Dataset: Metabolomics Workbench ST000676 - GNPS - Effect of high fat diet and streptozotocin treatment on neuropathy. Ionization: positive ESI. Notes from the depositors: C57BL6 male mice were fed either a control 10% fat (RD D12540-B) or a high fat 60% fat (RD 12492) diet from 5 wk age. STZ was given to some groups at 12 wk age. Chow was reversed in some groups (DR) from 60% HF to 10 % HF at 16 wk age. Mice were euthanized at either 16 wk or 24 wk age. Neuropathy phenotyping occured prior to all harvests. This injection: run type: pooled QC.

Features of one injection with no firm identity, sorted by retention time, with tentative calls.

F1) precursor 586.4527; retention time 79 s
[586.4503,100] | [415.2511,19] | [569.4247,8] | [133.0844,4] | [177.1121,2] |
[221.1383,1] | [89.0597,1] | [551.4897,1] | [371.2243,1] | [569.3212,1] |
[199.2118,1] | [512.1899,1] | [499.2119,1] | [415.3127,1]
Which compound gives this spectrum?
Tentatively CCCCCCCCCCCOCCOCCOCCOCCOCCOCCOCCOCCOCCO or a related isomer (C29H60O10, [M+NH4]+). Likely class: Organooxygen compounds.
Candidates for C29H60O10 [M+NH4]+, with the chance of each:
CCCCCCCCCCCOCCOCCOCCOCCOCCOCCOCCOCCOCCO: 24%
CCCCCCCCCC(C)OCCOCCOCCOCCOCCOCCOCCOCCOCCO (in silico): 5%
something else: 71%
Peak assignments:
89.0597 = C4H9O2+
177.1121 = C8H17O4+
221.1383 = C10H21O5+
415.2511 = C18H39O10+
569.4247 = C29H61O10+
586.4503 = precursor

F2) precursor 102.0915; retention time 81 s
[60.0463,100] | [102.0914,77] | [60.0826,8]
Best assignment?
Best ion formula, uncertain: C5H12NO+.

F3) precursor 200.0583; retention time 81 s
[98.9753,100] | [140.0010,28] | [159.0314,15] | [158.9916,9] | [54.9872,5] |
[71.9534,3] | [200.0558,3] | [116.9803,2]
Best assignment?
Probably not a sample metabolite as such: calcium adduct ion, CaC7H14NO3+.

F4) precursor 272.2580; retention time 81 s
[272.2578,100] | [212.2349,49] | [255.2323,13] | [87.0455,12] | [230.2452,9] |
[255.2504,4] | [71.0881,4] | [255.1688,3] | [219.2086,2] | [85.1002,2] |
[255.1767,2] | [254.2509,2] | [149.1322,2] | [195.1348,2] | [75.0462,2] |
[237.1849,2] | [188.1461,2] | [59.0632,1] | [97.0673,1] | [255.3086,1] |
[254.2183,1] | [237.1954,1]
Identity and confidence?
Ion formula C16H34NO2+; adduct and structure open. This scan alone may not settle the call.

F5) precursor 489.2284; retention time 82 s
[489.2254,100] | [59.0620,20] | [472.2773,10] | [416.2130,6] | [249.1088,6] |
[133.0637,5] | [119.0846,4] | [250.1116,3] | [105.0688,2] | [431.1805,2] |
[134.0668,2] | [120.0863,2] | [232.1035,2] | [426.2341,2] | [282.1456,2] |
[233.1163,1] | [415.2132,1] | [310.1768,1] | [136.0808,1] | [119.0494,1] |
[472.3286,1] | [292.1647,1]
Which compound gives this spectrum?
Low-mass fragments fit 119.0846 C9H11+, 105.0688 C8H9+.

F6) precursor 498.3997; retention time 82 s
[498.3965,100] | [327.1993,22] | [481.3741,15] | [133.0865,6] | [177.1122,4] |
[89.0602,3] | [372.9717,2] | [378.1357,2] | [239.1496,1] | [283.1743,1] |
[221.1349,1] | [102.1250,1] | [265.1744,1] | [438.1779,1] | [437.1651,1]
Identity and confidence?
C25H56NO8+; most likely C25H52O8 as [M+NH4]+. No structure assigned. Likely class: Organooxygen compounds.
Candidates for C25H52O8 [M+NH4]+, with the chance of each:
CCCCCCCCCCCOCCOCCOCCOCCOCCOCCOCCO: 30%
CCCCCCCCCC(C)OCCOCCOCCOCCOCCOCCOCCO (in silico): 6%
something else: 64%
Peak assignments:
89.0602 = C4H9O2+
133.0865 = C6H13O3+
177.1122 = C8H17O4+
239.1496 = C10H23O6+
283.1743 = C12H27O7+
327.1993 = C14H31O8+
481.3741 = C25H53O8+
498.3965 = precursor

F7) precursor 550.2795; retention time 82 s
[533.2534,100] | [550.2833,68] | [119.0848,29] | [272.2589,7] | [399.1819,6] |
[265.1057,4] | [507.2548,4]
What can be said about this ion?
Neutral losses: NH3 to 533.2534. Low-mass fragments fit 119.0848 C9H11+.

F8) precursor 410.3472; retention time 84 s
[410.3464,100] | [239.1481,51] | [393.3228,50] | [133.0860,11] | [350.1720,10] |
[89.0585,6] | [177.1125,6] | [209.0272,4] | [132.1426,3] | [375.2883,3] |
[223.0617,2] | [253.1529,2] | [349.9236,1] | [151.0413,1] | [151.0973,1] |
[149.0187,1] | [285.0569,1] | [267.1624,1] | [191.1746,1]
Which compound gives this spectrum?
C21H48NO6+; most likely C21H44O6 as [M+NH4]+. No structure assigned. Likely class: Organooxygen compounds. This scan alone may not settle the call.
Candidates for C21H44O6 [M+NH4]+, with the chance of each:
2-[2-[2-[2-(2-undecoxyethoxy)ethoxy]ethoxy]ethoxy]ethanol, CCCCCCCCCCCOCCOCCOCCOCCOCCO: 42%
CCCCCCCC(C)CCOCCOCCOCCOCCOCCO: 3%
CC(C)CCCCCCCCOCCOCCOCCOCCOCCO: 3%
something else: 52%
Peak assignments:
239.1481 = C10H23O6+
410.3464 = precursor

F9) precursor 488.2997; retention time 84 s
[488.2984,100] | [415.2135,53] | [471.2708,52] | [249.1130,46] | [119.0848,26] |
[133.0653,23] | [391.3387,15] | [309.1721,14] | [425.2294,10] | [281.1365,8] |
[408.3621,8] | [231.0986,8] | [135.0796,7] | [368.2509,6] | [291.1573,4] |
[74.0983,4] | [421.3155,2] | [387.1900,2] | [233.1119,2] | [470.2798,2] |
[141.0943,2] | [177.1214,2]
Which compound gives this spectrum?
Best ion formula, uncertain: C28H42NO6+.
Peak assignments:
119.0848 = C9H11+
133.0653 = C9H9O+
135.0796 = C9H11O+
249.1130 = C14H17O4+
281.1365 = C15H21O5+
291.1573 = C17H23O4+
309.1721 = C20H23NO2+•
425.2294 = C26H33O5+
471.2708 = C28H39O6+
488.2984 = precursor

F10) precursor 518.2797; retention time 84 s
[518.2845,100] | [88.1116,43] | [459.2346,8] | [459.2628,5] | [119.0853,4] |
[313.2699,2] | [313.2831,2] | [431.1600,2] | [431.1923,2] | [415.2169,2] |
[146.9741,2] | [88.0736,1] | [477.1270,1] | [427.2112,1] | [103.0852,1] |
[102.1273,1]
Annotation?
Low-mass fragments fit 119.0853 C9H11+, 88.1116 C5H14N+.

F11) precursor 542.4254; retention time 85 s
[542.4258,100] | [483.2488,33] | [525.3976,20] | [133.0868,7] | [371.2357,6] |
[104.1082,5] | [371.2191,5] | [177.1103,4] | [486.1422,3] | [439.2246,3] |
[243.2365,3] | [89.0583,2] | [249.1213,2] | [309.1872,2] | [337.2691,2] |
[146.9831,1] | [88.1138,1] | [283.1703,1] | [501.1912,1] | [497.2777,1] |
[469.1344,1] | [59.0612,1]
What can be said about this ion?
Best ion formula, uncertain: C27H60NO9+. This scan alone may not settle the call.

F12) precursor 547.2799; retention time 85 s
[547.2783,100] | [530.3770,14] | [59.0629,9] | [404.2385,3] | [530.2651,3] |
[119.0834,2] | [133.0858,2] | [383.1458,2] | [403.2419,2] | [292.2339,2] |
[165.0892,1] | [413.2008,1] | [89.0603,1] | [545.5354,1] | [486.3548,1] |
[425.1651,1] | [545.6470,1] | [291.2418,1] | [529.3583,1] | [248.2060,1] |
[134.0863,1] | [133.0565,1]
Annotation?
Low-mass fragments fit 133.0858 C6H13O3+, 89.0603 C4H9O2+.

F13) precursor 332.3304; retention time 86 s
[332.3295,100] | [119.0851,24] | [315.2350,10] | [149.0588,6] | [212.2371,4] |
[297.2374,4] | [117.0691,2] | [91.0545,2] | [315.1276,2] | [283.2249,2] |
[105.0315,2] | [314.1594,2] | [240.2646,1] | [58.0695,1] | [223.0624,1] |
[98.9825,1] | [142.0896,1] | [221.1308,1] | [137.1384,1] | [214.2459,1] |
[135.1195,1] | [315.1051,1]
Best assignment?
Best ion formula, uncertain: C23H42N+.
Peak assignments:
91.0545 = C7H7+
117.0691 = C9H9+
119.0851 = C9H11+
212.2371 = C14H30N+
332.3295 = precursor

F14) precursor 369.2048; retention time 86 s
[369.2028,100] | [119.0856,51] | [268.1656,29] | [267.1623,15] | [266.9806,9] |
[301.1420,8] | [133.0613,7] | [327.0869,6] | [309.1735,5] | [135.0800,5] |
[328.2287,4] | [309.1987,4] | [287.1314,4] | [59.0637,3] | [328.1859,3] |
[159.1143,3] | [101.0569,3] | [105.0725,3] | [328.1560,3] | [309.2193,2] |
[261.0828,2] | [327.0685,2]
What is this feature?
Neutral losses: C5H8 to 301.1420. Low-mass fragments fit 119.0856 C9H11+.

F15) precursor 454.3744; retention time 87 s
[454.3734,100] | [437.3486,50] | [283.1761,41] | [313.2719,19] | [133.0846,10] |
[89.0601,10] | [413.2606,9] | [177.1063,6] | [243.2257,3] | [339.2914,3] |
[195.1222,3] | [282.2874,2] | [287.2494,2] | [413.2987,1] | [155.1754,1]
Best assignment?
C23H52NO7+; most likely C23H48O7 as [M+NH4]+. No structure assigned. Likely class: Organooxygen compounds. This scan alone may not settle the call.
Candidates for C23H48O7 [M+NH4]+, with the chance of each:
CCCCCCCCCCCOCCOCCOCCOCCOCCOCCO: 36%
something else: 64%
Peak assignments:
89.0601 = C4H9O2+
195.1222 = C8H19O5+
283.1761 = C12H27O7+
437.3486 = C23H49O7+
454.3734 = precursor
